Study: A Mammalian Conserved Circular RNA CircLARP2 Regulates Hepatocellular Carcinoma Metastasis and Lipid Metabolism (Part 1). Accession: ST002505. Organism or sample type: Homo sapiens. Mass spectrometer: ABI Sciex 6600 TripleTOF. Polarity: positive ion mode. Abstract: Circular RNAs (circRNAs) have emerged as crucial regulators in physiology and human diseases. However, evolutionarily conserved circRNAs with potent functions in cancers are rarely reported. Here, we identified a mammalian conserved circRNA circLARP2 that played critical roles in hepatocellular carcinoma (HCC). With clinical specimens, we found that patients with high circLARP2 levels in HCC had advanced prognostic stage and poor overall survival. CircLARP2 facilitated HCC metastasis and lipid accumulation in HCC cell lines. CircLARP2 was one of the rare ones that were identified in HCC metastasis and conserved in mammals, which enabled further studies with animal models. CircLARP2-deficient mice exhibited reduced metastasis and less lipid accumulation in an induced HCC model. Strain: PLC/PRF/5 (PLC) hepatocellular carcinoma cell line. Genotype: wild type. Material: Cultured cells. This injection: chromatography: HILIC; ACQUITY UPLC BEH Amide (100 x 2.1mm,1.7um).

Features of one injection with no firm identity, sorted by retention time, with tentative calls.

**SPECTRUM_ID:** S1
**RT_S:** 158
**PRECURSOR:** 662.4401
184.0759 100 C12H10NO+
380.1826 6 C16H31NO7P+
521.4713 6
544.3167 6
//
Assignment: Best ion formula, uncertain: C34H65NO9P+.

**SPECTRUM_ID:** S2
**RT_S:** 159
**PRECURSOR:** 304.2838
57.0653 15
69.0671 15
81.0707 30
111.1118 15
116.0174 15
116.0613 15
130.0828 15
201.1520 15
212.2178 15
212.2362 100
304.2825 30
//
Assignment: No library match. Formula candidates: C17H38NO3+, score 0.29. By mass alone: 81.0707 C6H9+.

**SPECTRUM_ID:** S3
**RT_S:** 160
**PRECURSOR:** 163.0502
45.0360 67
91.0549 33 C7H7+ (loss of CN2O2)
92.0471 33
135.0545 100 C7H7N2O+ (loss of CO)
//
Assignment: Likely formula C8H6N2O2 ([M+H]+, ion C8H7N2O2+).
Candidates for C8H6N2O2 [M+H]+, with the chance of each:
  1H-Benzimidazole-2-carboxylic acid, O=C(O)c1nc2ccccc2[nH]1, p=33%
  6-methyl-1H-pyrrolo[2,3-b]pyridine-2,3-dione, Cc1ccc2c(n1)NC(=O)C2=O, p=5%
  2H-pyrrolo[3,4-c]pyridin-1-yl formate, O=COc1[nH]cc2cnccc12, p=5%
  something else, p=57%

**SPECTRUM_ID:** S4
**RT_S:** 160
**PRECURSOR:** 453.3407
209.1602 24 C7H21N4O3+
281.2975 12
322.2351 12 C19H32NO3+ (loss of C5H13N3O)
435.2921 12
435.3332 100 C24H43N4O3+ (loss of H2O)
435.3566 24
435.3683 12
//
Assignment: Likely formula C24H44N4O4 ([M+H]+, ion C24H45N4O4+). A better scan would help confirm this.
Candidates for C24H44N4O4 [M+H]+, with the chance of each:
  O=C1CCCCCNC(=O)CCCCCNC(=O)CCCCCNC(=O)CCCCCN1, p=31%
  CC(C)CC1NC(=O)C(CC(C)C)NC(=O)C(CC(C)C)NC(=O)C(CC(C)C)NC1=O, p=8%
  something else, p=61%

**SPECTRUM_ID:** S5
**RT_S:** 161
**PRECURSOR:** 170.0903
56.0508 13 C3H6N+ (loss of C4H6N2O2)
77.0354 3
79.0564 4
81.0454 6 C4H5N2+ (loss of C3H7NO2)
82.0529 12
83.0578 60
93.0434 48 C5H5N2+ (loss of C2H7NO2)
94.0696 3
106.0603 3
110.0700 100 C5H8N3+ (loss of C2H4O2)
124.0778 5
134.0585 50
152.0623 8
//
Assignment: Best ion formula, uncertain: C7H12N3O2+. This spectrum alone may not be enough to confirm it.
Candidates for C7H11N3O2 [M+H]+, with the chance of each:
  Histidine methyl ester, COC(=O)C(N)Cc1c[nH]cn1, p=30%
  something else, p=70%

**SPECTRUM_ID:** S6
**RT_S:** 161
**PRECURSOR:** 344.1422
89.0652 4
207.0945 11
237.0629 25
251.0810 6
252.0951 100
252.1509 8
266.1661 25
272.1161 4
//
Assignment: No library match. Formula candidates: C18H22N3O2S+, score 0.84. The first would be C18H21N3O2S as [M+H]+. Under C18H22N3O2S+: fragments: 266.1661 C17H20N3+, 251.0810 C15H11N2O2+, 207.0945 C11H15N2S+.

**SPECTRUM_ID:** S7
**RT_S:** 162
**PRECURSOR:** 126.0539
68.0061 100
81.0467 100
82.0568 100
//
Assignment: The ion is C6H8NO2+. May be an in-source fragment. Much of the strong signal is not assigned to this ion. The spectrum may be mixed.

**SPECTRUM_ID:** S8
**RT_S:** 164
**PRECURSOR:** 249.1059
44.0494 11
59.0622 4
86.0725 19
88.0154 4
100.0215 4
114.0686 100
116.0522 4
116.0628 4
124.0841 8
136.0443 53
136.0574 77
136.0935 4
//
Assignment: The ion is C8H14N6NaO2+. Another ion of the same compound would help confirm this. Much of the strong signal is not assigned to this ion.
